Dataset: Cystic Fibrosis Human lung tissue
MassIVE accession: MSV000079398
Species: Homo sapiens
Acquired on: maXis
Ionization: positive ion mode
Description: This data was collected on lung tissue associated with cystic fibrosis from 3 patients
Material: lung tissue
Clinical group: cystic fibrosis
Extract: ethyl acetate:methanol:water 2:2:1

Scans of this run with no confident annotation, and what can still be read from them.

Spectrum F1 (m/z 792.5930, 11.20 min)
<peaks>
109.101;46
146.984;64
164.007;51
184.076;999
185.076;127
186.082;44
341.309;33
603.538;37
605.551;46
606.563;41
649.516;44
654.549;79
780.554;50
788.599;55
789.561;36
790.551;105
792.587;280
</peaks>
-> C46H83NO7P+; most likely C46H82NO7P as [M+H]+. No structure assigned. Likely class: Glycerophospholipids.
Peak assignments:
- 109.101 = C8H13+
- 146.984 = C4H4O4P+
- 605.551 = C39H73O4+
- 792.587 = C46H83NO7P+ (precursor)

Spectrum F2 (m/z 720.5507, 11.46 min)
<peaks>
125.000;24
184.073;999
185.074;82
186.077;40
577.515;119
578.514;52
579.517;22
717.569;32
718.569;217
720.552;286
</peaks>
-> Probably PC 31:0, C39H78NO8P, as [M+H]+. This scan alone may not settle the call.
Peak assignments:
- 578.514 = C36H68NO4+
- 720.552 = C39H79NO8P+ (precursor)

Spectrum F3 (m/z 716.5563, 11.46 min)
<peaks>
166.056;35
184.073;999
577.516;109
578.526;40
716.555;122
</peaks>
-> C40H79NO7P+; most likely C40H78NO7P as [M+H]+. No structure assigned. Likely class: Glycerophospholipids.

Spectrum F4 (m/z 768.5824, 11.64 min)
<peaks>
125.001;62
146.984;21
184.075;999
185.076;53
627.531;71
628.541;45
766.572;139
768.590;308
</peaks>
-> Tentative composition C44H81NO7P+. What was isolated is the M+2 isotope of that ion.

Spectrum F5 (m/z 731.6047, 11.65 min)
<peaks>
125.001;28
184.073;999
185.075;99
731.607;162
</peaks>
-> The ion is C41H84N2O6P+. Likely class: Sphingolipids. This scan alone may not settle the call.

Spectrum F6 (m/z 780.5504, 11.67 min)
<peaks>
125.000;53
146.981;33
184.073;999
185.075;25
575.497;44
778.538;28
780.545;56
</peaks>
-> Tentative composition C44H79NO8P+. This scan alone may not settle the call.

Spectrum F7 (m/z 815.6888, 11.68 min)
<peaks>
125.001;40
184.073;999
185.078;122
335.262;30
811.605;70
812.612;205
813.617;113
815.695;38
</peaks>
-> Tentative composition C47H94N2O6P+. What was isolated is the M+2 isotope of that ion.

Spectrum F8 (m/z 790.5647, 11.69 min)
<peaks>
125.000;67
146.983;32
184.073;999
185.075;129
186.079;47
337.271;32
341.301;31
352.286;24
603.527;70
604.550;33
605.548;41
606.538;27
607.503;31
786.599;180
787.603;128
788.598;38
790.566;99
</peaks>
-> C42H81NO10P+; most likely C42H80NO10P as [M+H]+. No structure assigned. Likely class: Glycerophospholipids.

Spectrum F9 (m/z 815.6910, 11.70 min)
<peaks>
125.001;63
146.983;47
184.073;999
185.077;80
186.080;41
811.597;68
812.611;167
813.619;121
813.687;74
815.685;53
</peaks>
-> Tentatively the lipid SM 42:2;O2 (C47H93N2O6P, [M+H]+). What was isolated is the M+2 isotope of that ion.

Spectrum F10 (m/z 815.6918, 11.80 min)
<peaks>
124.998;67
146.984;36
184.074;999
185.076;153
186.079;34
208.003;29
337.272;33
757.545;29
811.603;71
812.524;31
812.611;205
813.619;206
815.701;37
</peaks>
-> Tentatively the lipid SM 42:2;O2 (C47H93N2O6P, [M+H]+). What was isolated is the M+2 isotope of that ion.

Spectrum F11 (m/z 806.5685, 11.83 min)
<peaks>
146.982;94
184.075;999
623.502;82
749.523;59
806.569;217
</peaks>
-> Probably PC 38:6, C46H80NO8P, as [M+H]+.

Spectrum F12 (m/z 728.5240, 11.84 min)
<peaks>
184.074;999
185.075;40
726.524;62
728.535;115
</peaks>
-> C40H75NO8P+; most likely C40H74NO8P as [M+H]+. No structure assigned. Likely class: Glycerophospholipids.

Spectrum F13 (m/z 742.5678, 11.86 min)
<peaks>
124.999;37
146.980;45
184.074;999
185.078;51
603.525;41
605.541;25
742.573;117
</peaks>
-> C42H81NO7P+; most likely C42H80NO7P as [M+H]+. No structure assigned. This scan alone may not settle the call.

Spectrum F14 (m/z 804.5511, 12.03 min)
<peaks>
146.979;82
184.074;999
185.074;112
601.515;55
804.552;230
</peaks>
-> C46H79NO8P+; most likely C46H78NO8P as [M+H]+. No structure assigned.

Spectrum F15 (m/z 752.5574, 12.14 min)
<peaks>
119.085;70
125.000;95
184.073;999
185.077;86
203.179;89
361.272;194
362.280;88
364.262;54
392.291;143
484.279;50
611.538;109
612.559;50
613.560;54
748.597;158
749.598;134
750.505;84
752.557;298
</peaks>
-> The ion is C43H79NO7P+. Likely class: Glycerophospholipids. This scan alone may not settle the call.
Peak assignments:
- 119.085 = C9H11+
- 203.179 = C15H23+
- 361.272 = C23H37O3+
- 362.280 = C19H41NO3P+
- 392.291 = C20H43NO4P+
- 484.279 = C25H43NO6P+
- 611.538 = C41H71O3+
- 613.560 = C41H73O3+
- 752.557 = C43H79NO7P+ (precursor)

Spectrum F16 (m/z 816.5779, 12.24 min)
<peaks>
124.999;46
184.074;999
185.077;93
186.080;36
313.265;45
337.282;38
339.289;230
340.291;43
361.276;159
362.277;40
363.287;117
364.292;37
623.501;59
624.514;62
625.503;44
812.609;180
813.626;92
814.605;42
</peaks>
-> Probably PC 36:3;O2, C44H82NO10P, as [M+H]+. This scan alone may not settle the call.
Peak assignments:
- 339.289 = C21H39O3+
- 361.276 = C23H37O3+
- 363.287 = C23H39O3+
- 625.503 = C37H69O7+

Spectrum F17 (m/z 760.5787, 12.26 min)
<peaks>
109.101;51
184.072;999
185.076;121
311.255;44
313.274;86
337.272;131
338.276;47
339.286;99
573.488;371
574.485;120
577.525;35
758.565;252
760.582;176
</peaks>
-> Tentatively the lipid PC 34:1 (C42H82NO8P, [M+H]+). This scan alone may not settle the call.
Peak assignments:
- 109.101 = C8H13+
- 311.255 = C19H35O3+
- 313.274 = C19H37O3+
- 337.272 = C21H37O3+
- 760.582 = C42H83NO8P+ (precursor)

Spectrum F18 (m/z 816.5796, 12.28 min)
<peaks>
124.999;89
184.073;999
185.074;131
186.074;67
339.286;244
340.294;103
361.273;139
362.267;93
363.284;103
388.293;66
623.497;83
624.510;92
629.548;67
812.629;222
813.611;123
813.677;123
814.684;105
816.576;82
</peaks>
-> Probably PC 36:3;O2, C44H82NO10P, as [M+H]+. This scan alone may not settle the call.
Peak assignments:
- 339.286 = C21H39O3+
- 361.273 = C23H37O3+
- 362.267 = C22H36NO3+
- 816.576 = C44H83NO10P+ (precursor)

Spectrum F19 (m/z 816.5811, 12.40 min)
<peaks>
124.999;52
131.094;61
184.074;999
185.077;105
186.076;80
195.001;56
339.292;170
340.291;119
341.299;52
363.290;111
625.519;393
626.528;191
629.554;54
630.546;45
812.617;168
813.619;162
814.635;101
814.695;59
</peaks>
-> Probably PC 36:3;O2, C44H82NO10P, as [M+H]+.
Peak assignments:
- 363.290 = C23H39O3+
- 626.528 = C37H73NO4P+
- 629.554 = C41H73O4+
- 630.546 = C40H72NO4+

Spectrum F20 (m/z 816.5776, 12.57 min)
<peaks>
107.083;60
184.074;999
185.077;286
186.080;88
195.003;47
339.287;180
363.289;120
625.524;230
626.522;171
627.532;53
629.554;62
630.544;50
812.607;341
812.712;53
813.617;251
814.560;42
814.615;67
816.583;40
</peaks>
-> Probably PC 36:3;O2, C44H82NO10P, as [M+H]+. This scan alone may not settle the call.
Peak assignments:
- 339.287 = C21H39O3+
- 363.289 = C23H39O3+
- 625.524 = C41H69O4+
- 626.522 = C37H73NO4P+
- 629.554 = C41H73O4+
- 630.544 = C40H72NO4+
- 816.583 = C44H83NO10P+ (precursor)

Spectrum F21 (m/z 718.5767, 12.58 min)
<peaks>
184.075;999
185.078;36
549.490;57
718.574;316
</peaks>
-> Probably PC O-32:1, C40H80NO7P, as [M+H]+.
Peak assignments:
- 549.490 = C35H65O4+
- 718.574 = C40H81NO7P+ (precursor)

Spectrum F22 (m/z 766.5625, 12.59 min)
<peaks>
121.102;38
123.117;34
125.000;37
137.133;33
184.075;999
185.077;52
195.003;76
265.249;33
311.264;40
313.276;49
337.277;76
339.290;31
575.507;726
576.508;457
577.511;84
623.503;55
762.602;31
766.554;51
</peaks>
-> The ion is C40H81NO10P+. Likely class: Glycerophospholipids. This scan alone may not settle the call.
Peak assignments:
- 313.276 = C19H37O3+
- 575.507 = C37H67O4+
- 576.508 = C33H71NO4P+
- 766.554 = C40H81NO10P+ (precursor)

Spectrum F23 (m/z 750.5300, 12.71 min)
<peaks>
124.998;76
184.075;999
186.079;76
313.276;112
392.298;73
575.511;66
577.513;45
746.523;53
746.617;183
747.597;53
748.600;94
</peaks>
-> Tentative composition C39H77NO10P+.
Chance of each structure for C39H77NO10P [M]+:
- CCCCCCCCCCCCCC(=O)OC1C(COP(=O)(O)OCC[N+](C)(C)C)OC(OC)C1OC(=O)CCCCCCCCCCCCC (9%)
- not listed (91%)
Peak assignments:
- 313.276 = C19H37O3+

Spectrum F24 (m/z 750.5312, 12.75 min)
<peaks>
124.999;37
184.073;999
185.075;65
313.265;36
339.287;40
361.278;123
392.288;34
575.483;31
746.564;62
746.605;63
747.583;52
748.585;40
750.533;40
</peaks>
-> C39H77NO10P+; most likely C39H76NO10P as [M+H]+. No structure assigned. Likely class: Glycerophospholipids.
Peak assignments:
- 339.287 = C21H39O3+
- 750.533 = C39H77NO10P+ (precursor)

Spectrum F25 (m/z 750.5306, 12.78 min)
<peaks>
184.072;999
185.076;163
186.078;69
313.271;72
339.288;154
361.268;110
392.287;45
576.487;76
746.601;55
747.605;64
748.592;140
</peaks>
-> C39H77NO10P+; most likely C39H76NO10P as [M+H]+. No structure assigned. Likely class: Glycerophospholipids.
Peak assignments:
- 313.271 = C19H37O3+
- 339.288 = C21H39O3+
